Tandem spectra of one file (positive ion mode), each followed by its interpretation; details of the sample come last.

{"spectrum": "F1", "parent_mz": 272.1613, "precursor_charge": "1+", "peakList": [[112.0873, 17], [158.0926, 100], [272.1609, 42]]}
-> Tentative composition C15H23NNaO2+. This ion alone may not settle the call. RT 2.9 min.

{"spectrum": "F2", "parent_mz": 285.1342, "precursor_charge": "1+", "peakList": [[109.0651, 59, "C7H9O+"], [133.1014, 51, "C10H13+"], [151.0758, 59, "C9H11O2+"], [161.0964, 78, "C11H13O+"], [163.0754, 49, "C10H11O2+"], [175.0751, 57, "C11H11O2+"], [179.0704, 75, "C10H11O3+"], [193.0863, 57, "C11H13O3+ (C3H8O3 lost)"], [203.1069, 64, "C13H15O2+ (CH6O4 lost)"], [207.0650, 61, "C11H11O4+ (C3H10O2 lost)"], [221.0815, 100, "C12H13O4+ (C2H8O2 lost)"], [221.1174, 78, "C13H17O3+ (CH2O2 + H2O lost)"], [231.1025, 50, "C14H15O3+ (3 H2O lost)"], [239.0922, 74, "C12H15O5+ (C2H6O lost)"], [249.0762, 61], [249.1117, 73, "C14H17O4+ (2 H2O lost)"], [267.0871, 73], [267.1216, 58]]}
-> Tentative composition C14H21O6+. (p = 0.83). RT 2.9 min.

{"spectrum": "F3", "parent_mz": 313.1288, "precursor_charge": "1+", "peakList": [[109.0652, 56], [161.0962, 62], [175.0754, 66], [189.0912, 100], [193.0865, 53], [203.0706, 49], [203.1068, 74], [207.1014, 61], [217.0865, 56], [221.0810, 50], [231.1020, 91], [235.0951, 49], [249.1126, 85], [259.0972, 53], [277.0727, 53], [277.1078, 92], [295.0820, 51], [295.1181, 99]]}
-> Reads as calcium adduct ion (CaC12H26O5Na+). (p = 0.56). RT 3.0 min.

{"spectrum": "F4", "parent_mz": 261.1598, "precursor_charge": "1+", "peakList": [[98.0606, 2], [144.0447, 3], [160.0759, 73, "C10H10NO+"], [170.0602, 7], [173.0967, 2], [201.0911, 3], [202.0865, 100, "C12H12NO2+ (C3H9N lost)"], [215.0818, 4], [215.1066, 3], [243.0744, 2], [243.1164, 5], [244.0612, 2], [261.1594, 9, "precursor"]]}
-> Tentatively COC(=O)C(Cc1c[nH]c2ccccc12)[N+](C)(C)C (C15H21N2O2, [M]+). (p = 0.60). RT 3.0 min.
Chance of each structure for C15H21N2O2 [M]+: 60% COC(=O)C(Cc1c[nH]c2ccccc12)[N+](C)(C)C; 40% other

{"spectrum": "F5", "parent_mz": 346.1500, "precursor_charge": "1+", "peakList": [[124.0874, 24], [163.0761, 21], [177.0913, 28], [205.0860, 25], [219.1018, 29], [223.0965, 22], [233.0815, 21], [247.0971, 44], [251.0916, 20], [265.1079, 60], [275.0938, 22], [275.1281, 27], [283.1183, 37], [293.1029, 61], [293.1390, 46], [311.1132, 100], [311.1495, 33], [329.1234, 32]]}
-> Losses from the precursor: NH3 to 329.1234, H2O + NH3 to 311.1132. Ranked ion formulas (unconfirmed): C15H24NO8+ (80% of fragment height). If right, neutral C15H20O8, [M+NH4]+. If C15H24NO8+: fragment formulas: 329.1234 C15H21O8+, 311.1132 C15H19O7+, 293.1029 C15H17O6+, 283.1183 C14H19O6+, 275.0938 C15H15O5+, 265.1079 C14H17O5+, 251.0916 C13H15O5+, 247.0971 C14H15O4+, 233.0815 C13H13O4+, 223.0965 C12H15O4+, 219.1018 C13H15O3+, 205.0860 C12H13O3+, 177.0913 C11H13O2+, 163.0761 C10H11O2+. RT 3.0 min.

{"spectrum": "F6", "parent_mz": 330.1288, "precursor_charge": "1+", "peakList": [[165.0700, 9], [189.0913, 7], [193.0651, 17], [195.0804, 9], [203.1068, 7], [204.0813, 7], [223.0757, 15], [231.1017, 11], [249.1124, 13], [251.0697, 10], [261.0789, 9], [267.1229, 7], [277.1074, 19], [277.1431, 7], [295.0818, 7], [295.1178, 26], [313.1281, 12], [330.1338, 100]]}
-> Reads as calcium adduct ion (CaC13H26N2O3S+). (p = 0.51). RT 3.0 min.

{"spectrum": "F7", "parent_mz": 303.1341, "precursor_charge": "1+", "peakList": [[93.0709, 6, "C7H9+"], [97.0658, 6, "C6H9O+"], [109.0650, 8, "C7H9O+"], [147.0813, 6, "C10H11O+"], [149.0970, 7, "C10H13O+"], [151.0765, 7, "C9H11O2+"], [159.0597, 6], [161.0970, 7, "C11H13O+"], [193.0874, 6, "C11H13O3+"], [243.1145, 6, "C14H15N2O2+ (C2H4O2 lost)"], [250.1153, 9], [260.1284, 10, "C15H18NO3+ (HNCO lost)"], [268.0918, 6], [268.1275, 7], [271.1087, 7, "C15H15N2O3+ (CH4O lost)"], [285.0858, 8], [285.1237, 17, "C16H17N2O3+ (H2O lost)"], [303.1365, 100, "precursor"]]}
-> Tentative composition C16H19N2O4+. (p = 0.82). RT 3.1 min.

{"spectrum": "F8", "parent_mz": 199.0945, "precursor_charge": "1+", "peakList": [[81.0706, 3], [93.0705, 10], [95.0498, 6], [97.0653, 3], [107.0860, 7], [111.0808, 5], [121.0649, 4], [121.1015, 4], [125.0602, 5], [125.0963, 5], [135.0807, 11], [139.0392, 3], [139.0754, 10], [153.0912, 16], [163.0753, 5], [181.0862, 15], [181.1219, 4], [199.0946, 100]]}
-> Not annotated. RT 3.3 min.

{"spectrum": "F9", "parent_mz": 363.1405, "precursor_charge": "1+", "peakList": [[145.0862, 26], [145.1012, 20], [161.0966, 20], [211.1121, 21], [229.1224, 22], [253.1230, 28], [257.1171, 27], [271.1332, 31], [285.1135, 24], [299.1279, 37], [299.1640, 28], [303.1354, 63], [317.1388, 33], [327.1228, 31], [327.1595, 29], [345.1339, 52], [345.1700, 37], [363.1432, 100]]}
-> Low-mass fragments fit 145.1012 C11H13+. RT 3.6 min.

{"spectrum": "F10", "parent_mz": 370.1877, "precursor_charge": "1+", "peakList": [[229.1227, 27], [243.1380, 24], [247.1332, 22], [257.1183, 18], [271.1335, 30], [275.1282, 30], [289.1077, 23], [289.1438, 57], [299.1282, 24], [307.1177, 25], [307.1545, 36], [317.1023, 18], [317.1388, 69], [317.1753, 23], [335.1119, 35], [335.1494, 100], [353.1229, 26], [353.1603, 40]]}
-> Reads as calcium adduct ion (CaC17H32NO5+). (p = 0.68). RT 3.7 min.

{"spectrum": "F11", "parent_mz": 331.1559, "precursor_charge": "1+", "peakList": [[105.0704, 23, "C8H9+"], [119.0859, 18, "C9H11+"], [173.0964, 23, "C12H13O+"], [197.1330, 21, "C15H17+"], [199.1118, 19, "C14H15O+"], [211.1127, 21, "C15H15O+"], [217.0495, 38, "C12H9O4+"], [225.1275, 23, "C16H17O+"], [267.1029, 19, "C17H15O3+ (C2H8O2 lost)"], [267.1379, 26, "C18H19O2+ (CH2O2 + H2O lost)"], [271.1344, 24, "C17H19O3+ (C2H4O2 lost)"], [285.1135, 21, "C17H17O4+ (C2H6O lost)"], [285.1496, 37, "C18H21O3+ (CH2O2 lost)"], [295.1337, 19, "C19H19O3+ (2 H2O lost)"], [313.1089, 28], [313.1446, 51, "C19H21O4+ (H2O lost)"], [313.1811, 31], [331.1542, 100, "precursor"]]}
-> Tentative composition C19H23O5+. (p = 0.60). RT 4.0 min.

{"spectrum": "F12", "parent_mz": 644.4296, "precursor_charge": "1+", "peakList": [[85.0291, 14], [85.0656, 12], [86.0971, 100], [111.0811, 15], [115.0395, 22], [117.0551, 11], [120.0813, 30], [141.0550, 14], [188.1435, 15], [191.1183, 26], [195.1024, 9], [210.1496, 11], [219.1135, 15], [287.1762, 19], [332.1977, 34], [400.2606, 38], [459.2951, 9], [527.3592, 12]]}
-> Low-mass fragments fit 120.0813 C8H10N+, 117.0551 C5H9O3+, 115.0395 C5H7O3+, 111.0811 C7H11O+, 86.0971 C5H12N+, 85.0656 C5H9O+, 85.0291 C4H5O2+. Commonly read as 120.0813 (phenylalanine immonium), 86.0971 (leucine or isoleucine immonium), though other structures fit. RT 4.0 min.

{"spectrum": "F13", "parent_mz": 522.2512, "precursor_charge": "1+", "peakList": [[83.0498, 46, "C5H7O+"], [85.0291, 73, "C4H5O2+"], [85.0655, 9, "C5H9O+"], [99.0447, 3], [107.0861, 3], [111.0445, 43, "C6H7O2+"], [119.0862, 3], [121.1015, 3], [123.0809, 3], [127.0393, 8, "C6H7O3+"], [129.0549, 19, "C6H9O3+"], [135.0810, 3], [153.0547, 7, "C8H9O3+"], [161.0964, 3], [163.0757, 3], [171.0654, 100, "C8H11O4+"], [273.1326, 13], [469.2226, 4]]}
-> C23H40NO12+; most likely C23H36O12 as [M+NH4]+. No structure assigned. (p = 0.85). RT 4.0 min.

{"spectrum": "F14", "parent_mz": 325.1656, "precursor_charge": "1+", "peakList": [[107.0861, 48, "C8H11+"], [109.0653, 53, "C7H9O+"], [119.0859, 46, "C9H11+"], [133.1016, 55, "C10H13+"], [135.0808, 47, "C9H11O+"], [145.1014, 53, "C11H13+"], [154.1226, 51], [159.1168, 52, "C12H15+"], [161.0964, 54, "C11H13O+"], [173.0963, 54, "C12H13O+"], [201.1277, 49, "C14H17O+"], [229.1223, 53, "C15H17O2+ (C2H8O4 lost)"], [243.1385, 55, "C16H19O2+ (CH6O4 lost)"], [247.1329, 69, "C15H19O3+ (C2H6O3 lost)"], [261.1485, 79, "C16H21O3+ (CH2O2 + H2O lost)"], [279.1601, 49, "C16H23O4+ (CH2O2 lost)"], [289.1440, 71, "C17H21O4+ (2 H2O lost)"], [307.1545, 100, "C17H23O5+ (H2O lost)"]]}
-> C17H25O6+; most likely C17H24O6 as [M+H]+. No structure assigned. (p = 0.89). RT 4.0 min.

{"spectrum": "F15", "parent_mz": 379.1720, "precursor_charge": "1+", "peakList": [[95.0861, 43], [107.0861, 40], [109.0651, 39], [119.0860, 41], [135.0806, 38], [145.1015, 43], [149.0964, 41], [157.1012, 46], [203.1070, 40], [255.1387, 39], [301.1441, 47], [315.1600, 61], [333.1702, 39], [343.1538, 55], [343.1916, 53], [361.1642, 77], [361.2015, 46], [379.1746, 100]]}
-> Reads as calcium adduct ion (CaC15H33NO5S+). (p = 0.60). RT 4.1 min.

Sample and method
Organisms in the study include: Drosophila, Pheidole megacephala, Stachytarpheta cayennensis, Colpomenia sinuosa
MS platform: Q Exactive
Extract: methanol (100%)
Method: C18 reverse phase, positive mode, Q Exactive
Material: seawater dissolved organic matter
Latitude and longitude as deposited: 21.64 N, 158.06 W
Title: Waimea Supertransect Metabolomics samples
